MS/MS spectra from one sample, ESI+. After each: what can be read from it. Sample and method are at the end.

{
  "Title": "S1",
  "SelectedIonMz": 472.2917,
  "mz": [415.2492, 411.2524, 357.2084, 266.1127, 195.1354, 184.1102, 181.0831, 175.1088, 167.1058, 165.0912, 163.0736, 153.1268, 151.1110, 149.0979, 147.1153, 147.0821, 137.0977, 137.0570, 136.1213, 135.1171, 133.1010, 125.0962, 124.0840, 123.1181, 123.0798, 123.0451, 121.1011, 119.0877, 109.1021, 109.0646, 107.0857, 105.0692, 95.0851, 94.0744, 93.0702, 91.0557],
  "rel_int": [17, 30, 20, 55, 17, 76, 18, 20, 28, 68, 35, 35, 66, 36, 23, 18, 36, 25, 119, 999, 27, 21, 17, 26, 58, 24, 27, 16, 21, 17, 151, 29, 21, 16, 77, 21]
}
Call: By mass alone: 107.0857 C8H11+, 93.0702 C7H9+. It comes off at 6.8 min.

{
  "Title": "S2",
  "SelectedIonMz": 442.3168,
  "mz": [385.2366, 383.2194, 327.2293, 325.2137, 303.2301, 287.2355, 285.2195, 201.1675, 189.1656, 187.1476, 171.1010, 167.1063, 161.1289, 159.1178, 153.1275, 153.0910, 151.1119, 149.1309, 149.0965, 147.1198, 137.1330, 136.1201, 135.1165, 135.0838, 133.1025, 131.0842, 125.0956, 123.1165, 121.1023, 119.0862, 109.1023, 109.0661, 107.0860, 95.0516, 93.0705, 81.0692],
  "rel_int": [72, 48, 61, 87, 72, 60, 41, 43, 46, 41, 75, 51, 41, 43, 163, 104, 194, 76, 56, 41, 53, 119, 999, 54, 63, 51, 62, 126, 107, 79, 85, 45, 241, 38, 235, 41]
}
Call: Ion C24H44NO6+, likely [M+NH4]+ of C24H40O6; structure open. Estimated probability 0.80. It comes off at 6.9 min.
Peak assignments: 81.0692 C6H9+ | 93.0705 C7H9+ | 107.0860 C8H11+ | 109.0661 C7H9O+ | 109.1023 C8H13+ | 119.0862 C9H11+ | 125.0956 C8H13O+ | 137.1330 C10H17+ | 149.0965 C10H13O+ | 153.0910 C9H13O2+ | 159.1178 C12H15+ | 167.1063 C10H15O2+

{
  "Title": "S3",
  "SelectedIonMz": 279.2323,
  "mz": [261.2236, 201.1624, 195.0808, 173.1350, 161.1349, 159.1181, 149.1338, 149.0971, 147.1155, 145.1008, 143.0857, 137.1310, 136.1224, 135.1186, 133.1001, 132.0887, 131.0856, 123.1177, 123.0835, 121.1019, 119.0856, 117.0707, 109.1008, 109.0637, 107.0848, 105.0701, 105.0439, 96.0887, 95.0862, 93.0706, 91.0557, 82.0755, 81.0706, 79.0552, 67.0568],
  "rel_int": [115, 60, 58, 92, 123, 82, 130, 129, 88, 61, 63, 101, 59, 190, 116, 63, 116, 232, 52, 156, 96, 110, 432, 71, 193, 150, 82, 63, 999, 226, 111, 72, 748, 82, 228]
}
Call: Likely the lipid FA 18:3 (C18H30O2, [M+H]+). Estimated probability 0.81. It comes off at 7.0 min.
Peak assignments: 79.0552 C6H7+ | 81.0706 C6H9+ | 93.0706 C7H9+ | 95.0862 C7H11+ | 105.0701 C8H9+ | 109.1008 C8H13+ | 117.0707 C9H9+ | 119.0856 C9H11+ | 131.0856 C10H11+ | 143.0857 C11H11+ | 145.1008 C11H13+ | 149.0971 C10H13O+ | 149.1338 C11H17+

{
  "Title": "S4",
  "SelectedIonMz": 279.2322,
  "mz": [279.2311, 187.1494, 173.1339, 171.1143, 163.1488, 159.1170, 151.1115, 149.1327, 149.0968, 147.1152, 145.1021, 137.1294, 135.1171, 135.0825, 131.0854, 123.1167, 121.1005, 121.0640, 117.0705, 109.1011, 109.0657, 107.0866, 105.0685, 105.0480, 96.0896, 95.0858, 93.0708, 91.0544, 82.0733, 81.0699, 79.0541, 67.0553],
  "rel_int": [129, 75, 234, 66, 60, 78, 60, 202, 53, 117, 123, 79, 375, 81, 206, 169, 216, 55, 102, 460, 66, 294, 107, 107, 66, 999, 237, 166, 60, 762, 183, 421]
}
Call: Likely the lipid FA 18:3 (C18H30O2, [M+H]+). Estimated probability 0.80. It comes off at 7.0 min.
Peak assignments: 67.0553 C5H7+ | 79.0541 C6H7+ | 81.0699 C6H9+ | 91.0544 C7H7+ | 93.0708 C7H9+ | 95.0858 C7H11+ | 107.0866 C8H11+ | 109.0657 C7H9O+ | 109.1011 C8H13+ | 117.0705 C9H9+ | 131.0854 C10H11+ | 145.1021 C11H13+ | 149.0968 C10H13O+ | 149.1327 C11H17+ | 163.1488 C12H19+ | 279.2311 precursor

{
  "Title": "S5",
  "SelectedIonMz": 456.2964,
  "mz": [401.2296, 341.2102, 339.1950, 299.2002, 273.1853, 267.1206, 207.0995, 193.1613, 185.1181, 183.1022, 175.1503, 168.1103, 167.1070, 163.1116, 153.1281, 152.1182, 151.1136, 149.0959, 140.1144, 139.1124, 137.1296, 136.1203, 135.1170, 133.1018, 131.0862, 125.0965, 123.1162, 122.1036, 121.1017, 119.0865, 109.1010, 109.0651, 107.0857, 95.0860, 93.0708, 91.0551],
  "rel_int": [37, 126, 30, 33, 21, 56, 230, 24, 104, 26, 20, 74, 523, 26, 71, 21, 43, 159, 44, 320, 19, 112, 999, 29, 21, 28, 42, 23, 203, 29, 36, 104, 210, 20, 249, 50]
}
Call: Ion C24H42NO7+, likely [M+NH4]+ of C24H38O7; structure open. Estimated probability 0.80. It comes off at 7.0 min.
Peak assignments: 91.0551 C7H7+ | 93.0708 C7H9+ | 107.0857 C8H11+ | 109.0651 C7H9O+ | 139.1124 C9H15O+ | 149.0959 C10H13O+ | 167.1070 C10H15O2+ | 185.1181 C10H17O3+

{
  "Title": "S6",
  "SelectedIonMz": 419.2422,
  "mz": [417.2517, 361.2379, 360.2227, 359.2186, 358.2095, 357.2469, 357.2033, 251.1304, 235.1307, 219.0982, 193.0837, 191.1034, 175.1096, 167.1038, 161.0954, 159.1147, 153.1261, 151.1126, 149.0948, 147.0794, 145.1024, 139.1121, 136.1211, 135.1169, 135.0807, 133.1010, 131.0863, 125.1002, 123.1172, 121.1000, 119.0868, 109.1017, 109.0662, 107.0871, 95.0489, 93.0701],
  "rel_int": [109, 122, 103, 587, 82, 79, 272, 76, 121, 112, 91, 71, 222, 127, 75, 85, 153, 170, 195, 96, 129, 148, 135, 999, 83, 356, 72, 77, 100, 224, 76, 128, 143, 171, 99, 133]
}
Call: Tentative composition C22H36NaO6+. A better scan would help confirm this. Estimated probability 0.73. It comes off at 7.1 min.
Peak assignments: 93.0701 C7H9+ | 95.0489 C6H7O+ | 109.1017 C8H13+ | 119.0868 C9H11+ | 131.0863 C10H11+ | 135.0807 C9H11O+ | 139.1121 C9H15O+ | 145.1024 C11H13+ | 147.0794 C8H12NaO+ | 149.0948 C8H14NaO+ | 167.1038 C8H16NaO2+ | 175.1096 C10H16NaO+ | 193.0837 C9H14NaO3+ | 235.1307 C12H20NaO3+ | 357.2033 C20H30NaO4+ (loss of C2H6O2) | 361.2379 C22H33O4+ (loss of H3NaO2)

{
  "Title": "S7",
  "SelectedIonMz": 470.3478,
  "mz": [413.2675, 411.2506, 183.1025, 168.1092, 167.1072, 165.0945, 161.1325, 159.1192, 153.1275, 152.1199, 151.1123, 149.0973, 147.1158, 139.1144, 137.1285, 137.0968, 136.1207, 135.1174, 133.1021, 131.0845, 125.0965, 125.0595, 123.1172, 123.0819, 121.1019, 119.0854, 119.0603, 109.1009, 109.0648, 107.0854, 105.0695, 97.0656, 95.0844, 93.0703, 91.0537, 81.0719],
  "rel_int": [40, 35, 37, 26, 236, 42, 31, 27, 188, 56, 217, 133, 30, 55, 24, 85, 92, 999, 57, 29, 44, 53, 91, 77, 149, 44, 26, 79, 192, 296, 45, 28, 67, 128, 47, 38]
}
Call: Ion C26H48NO6+, likely [M+NH4]+ of C26H44O6; structure open. Estimated probability 0.84. It comes off at 7.1 min.
Peak assignments: 91.0537 C7H7+ | 93.0703 C7H9+ | 105.0695 C8H9+ | 107.0854 C8H11+ | 109.0648 C7H9O+ | 109.1009 C8H13+ | 119.0854 C9H11+ | 125.0595 C7H9O2+ | 125.0965 C8H13O+ | 137.0968 C9H13O+ | 149.0973 C10H13O+ | 167.1072 C10H15O2+

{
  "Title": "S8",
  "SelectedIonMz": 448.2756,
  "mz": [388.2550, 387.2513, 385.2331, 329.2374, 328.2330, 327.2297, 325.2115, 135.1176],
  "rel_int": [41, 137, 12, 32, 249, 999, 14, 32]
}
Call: Ion C24H40NaO6+, likely [M+Na]+ of C24H40O6; structure open. Class: Prenol lipids. The selected precursor is its M+1 isotope peak. Estimated probability 0.75. It comes off at 7.1 min.

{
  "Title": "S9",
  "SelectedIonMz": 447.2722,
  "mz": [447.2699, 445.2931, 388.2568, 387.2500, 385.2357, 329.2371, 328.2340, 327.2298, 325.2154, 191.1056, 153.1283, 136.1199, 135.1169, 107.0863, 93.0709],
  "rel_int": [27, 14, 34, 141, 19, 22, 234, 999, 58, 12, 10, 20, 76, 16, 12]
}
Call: Ion C24H40NaO6+, likely [M+Na]+ of C24H40O6; structure open. Class: Prenol lipids. Estimated probability 0.81. It comes off at 7.2 min.
Peak assignments: 325.2154 C20H30NaO2+ | 327.2298 C20H32NaO2+ | 387.2500 C22H36NaO4+ (loss of C2H4O2)

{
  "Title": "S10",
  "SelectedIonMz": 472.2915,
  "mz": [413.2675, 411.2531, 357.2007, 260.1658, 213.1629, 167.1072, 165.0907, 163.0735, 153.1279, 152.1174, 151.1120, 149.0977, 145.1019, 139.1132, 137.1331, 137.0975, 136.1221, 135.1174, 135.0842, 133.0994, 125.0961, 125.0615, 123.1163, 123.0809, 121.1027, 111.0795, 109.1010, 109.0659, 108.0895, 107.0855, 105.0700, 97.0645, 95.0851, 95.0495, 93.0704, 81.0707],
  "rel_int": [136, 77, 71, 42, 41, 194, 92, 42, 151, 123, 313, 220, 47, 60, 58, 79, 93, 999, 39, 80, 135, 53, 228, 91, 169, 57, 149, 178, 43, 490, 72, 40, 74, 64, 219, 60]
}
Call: Ion C24H42NO8+, likely [M+NH4]+ of C24H38O8; structure open. Estimated probability 0.84. It comes off at 7.2 min.
Peak assignments: 81.0707 C6H9+ | 93.0704 C7H9+ | 95.0495 C6H7O+ | 95.0851 C7H11+ | 105.0700 C8H9+ | 107.0855 C8H11+ | 109.0659 C7H9O+ | 109.1010 C8H13+ | 123.0809 C8H11O+ | 125.0961 C8H13O+ | 137.0975 C9H13O+ | 137.1331 C10H17+ | 139.1132 C9H15O+ | 145.1019 C11H13+ | 165.0907 C10H13O2+ | 167.1072 C10H15O2+

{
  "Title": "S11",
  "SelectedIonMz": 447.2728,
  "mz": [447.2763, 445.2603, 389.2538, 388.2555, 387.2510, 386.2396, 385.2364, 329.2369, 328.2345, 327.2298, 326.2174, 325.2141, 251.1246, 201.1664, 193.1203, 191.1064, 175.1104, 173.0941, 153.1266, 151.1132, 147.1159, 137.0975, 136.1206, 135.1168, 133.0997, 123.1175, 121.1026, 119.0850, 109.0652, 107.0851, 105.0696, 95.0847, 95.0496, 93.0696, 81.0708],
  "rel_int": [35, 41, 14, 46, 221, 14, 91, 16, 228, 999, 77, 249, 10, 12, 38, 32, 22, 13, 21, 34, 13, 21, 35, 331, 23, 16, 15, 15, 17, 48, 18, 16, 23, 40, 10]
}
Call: Ion C24H40NaO6+, likely [M+Na]+ of C24H40O6; structure open. Estimated probability 0.80. It comes off at 7.2 min.
Peak assignments: 93.0696 C7H9+ | 107.0851 C8H11+ | 325.2141 C20H30NaO2+ | 327.2298 C20H32NaO2+ | 385.2364 C22H34NaO4+ (loss of C2H6O2) | 387.2510 C22H36NaO4+ (loss of C2H4O2) | 447.2763 precursor

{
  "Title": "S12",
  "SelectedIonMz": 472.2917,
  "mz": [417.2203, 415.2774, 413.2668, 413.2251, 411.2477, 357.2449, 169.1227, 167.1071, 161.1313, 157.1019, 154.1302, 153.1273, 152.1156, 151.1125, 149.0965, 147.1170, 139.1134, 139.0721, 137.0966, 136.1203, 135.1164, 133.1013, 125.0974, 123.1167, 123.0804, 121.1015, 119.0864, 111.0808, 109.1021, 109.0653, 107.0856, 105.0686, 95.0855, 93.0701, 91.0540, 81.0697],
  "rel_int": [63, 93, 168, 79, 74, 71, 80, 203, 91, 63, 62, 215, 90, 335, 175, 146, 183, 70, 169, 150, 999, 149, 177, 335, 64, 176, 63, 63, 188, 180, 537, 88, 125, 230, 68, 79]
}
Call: Ion C24H42NO8+, likely [M+NH4]+ of C24H38O8; structure open. Estimated probability 0.82. It comes off at 7.2 min.
Peak assignments: 81.0697 C6H9+ | 91.0540 C7H7+ | 93.0701 C7H9+ | 95.0855 C7H11+ | 107.0856 C8H11+ | 109.0653 C7H9O+ | 109.1021 C8H13+ | 111.0808 C7H11O+ | 119.0864 C9H11+ | 123.0804 C8H11O+ | 125.0974 C8H13O+ | 137.0966 C9H13O+ | 147.1170 C11H15+ | 149.0965 C10H13O+ | 157.1019 C12H13+ | 167.1071 C10H15O2+ | 169.1227 C10H17O2+ | 357.2449 C23H33O3+

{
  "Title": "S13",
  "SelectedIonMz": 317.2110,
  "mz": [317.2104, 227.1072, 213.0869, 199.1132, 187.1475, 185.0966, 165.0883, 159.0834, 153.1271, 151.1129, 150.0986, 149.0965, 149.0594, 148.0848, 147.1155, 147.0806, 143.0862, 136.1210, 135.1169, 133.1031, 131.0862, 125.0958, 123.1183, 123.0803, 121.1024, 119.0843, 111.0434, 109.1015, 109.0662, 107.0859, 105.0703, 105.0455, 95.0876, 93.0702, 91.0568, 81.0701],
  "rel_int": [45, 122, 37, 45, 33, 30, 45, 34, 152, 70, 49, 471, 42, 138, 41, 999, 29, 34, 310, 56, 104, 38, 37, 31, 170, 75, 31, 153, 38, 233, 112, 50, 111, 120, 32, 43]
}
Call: Ion C20H29O3+, likely [M+H]+ of C20H28O3; structure open. Estimated probability 0.84. It comes off at 7.2 min.
Peak assignments: 81.0701 C6H9+ | 93.0702 C7H9+ | 105.0703 C8H9+ | 107.0859 C8H11+ | 109.1015 C8H13+ | 131.0862 C10H11+ | 147.0806 C10H11O+ | 149.0594 C9H9O2+ | 149.0965 C10H13O+ | 199.1132 C14H15O+ | 317.2104 precursor
Structure candidates for C20H28O3 [M+H]+, most likely first: Cinerin i, CC=CCC1=C(C)C(OC(=O)C2C(C=C(C)C)C2(C)C)CC1=O: 0.24 | other: 0.76

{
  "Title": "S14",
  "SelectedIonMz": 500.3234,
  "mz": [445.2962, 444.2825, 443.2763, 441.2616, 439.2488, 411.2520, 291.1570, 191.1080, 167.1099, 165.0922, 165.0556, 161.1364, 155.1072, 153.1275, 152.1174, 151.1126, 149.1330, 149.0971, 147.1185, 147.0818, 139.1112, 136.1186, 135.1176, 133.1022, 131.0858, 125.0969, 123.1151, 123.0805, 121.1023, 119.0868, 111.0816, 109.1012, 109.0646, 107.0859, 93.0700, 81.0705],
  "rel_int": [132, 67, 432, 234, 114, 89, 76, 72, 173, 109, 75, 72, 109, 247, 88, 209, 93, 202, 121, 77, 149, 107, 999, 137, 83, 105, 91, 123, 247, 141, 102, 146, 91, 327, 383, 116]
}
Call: By mass alone: 165.0922 C10H13O2+, 155.1072 C9H15O2+, 149.1330 C11H17+, 149.0971 C10H13O+, 131.0858 C10H11+, 125.0969 C8H13O+, 109.1012 C8H13+, 107.0859 C8H11+, 93.0700 C7H9+, 81.0705 C6H9+. It comes off at 7.3 min.

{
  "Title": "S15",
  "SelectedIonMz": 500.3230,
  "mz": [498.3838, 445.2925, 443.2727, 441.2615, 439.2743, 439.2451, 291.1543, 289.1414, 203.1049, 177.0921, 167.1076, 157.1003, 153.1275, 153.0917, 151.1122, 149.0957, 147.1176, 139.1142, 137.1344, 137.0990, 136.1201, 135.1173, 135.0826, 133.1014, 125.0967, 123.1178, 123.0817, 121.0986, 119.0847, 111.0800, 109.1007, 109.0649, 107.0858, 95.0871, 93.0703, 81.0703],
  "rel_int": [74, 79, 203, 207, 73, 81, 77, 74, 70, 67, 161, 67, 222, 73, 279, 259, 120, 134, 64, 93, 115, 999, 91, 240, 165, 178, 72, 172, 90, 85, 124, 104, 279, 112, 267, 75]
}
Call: By mass alone: 167.1076 C10H15O2+, 147.1176 C11H15+, 125.0967 C8H13O+, 107.0858 C8H11+, 93.0703 C7H9+, 81.0703 C6H9+. It comes off at 7.3 min.

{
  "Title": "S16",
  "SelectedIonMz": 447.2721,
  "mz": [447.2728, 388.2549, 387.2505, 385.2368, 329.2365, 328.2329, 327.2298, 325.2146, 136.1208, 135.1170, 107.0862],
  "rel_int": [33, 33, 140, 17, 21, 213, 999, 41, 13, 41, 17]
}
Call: Ion C24H40NaO6+, likely [M+Na]+ of C24H40O6; structure open. Estimated probability 0.81. It comes off at 7.3 min.
Peak assignments: 325.2146 C20H30NaO2+ | 327.2298 C20H32NaO2+ | 387.2505 C22H36NaO4+ (loss of C2H4O2) | 447.2728 precursor

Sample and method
Source given for the study: food metagenome
Acquired on: maXis
Study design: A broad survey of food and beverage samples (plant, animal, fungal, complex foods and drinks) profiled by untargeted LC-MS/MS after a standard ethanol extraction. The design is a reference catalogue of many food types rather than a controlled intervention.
Sample: method: C18 reverse phase UHPLC, ESI positive, Bruker maXis impact HD; food category: food_source_plant; setting: solid material, frozen; material: Cardamom_dried; extract: ethanol-water (19:1)
Data set: GFOP - Food - Beverage - Data set 1
Keywords: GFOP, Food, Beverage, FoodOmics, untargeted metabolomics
